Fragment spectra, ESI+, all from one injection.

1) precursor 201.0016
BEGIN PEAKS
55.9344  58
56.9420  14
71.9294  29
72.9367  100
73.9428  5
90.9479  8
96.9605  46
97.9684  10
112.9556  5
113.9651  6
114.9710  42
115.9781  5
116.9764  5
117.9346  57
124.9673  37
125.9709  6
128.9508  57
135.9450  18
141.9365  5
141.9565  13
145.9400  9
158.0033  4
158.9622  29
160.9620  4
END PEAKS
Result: Reads as inorganic or metal-containing ion. Retention 17.2 min.

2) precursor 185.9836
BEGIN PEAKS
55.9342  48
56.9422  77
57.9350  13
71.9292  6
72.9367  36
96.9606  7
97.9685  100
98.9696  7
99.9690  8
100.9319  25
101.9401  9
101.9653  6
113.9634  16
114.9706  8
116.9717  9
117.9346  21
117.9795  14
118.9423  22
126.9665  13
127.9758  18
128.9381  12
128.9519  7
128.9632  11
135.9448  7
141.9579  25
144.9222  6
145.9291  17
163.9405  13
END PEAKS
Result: Reads as inorganic or metal-containing ion. Retention 17.3 min.

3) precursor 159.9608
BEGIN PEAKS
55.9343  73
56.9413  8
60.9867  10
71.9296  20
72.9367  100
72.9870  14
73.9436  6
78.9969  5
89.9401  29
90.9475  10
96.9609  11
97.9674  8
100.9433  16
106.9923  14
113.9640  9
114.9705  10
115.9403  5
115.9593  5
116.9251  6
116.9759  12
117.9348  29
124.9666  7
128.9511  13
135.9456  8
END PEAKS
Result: Reads as inorganic or metal-containing ion. Retention 17.3 min.

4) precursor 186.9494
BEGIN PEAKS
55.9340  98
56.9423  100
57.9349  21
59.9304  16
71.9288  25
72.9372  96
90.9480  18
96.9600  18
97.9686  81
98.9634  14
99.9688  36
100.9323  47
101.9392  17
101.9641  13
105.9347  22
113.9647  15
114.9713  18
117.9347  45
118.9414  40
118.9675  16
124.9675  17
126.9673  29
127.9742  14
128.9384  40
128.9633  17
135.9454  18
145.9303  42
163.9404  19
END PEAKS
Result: Reads as inorganic or metal-containing ion. Retention 17.4 min.

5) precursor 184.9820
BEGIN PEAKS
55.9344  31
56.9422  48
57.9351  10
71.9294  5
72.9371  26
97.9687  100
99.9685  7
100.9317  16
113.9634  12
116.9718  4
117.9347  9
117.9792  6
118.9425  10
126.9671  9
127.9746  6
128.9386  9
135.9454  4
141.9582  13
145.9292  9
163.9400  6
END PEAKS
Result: Reads as inorganic or metal-containing ion. Retention 17.5 min.

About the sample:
Organism: Mus musculus
Acquired on: impact II
Preparation in this study: 10 mg tissue extracted with acetonitrile:methanol:water 2:2:1, dried, resuspended in acetonitrile-water 1:1; RP C18 UHPLC (BEH C18) on Bruker Impact II QTOF, positive mode.
Run details: material: white adipose tissue; method: reversed-phase C18, positive mode, Impact II QTOF
Dataset: Analysis of dietary 13C6 isotope tracing through untargeted metabolomics - Reversephasepositive part
Repository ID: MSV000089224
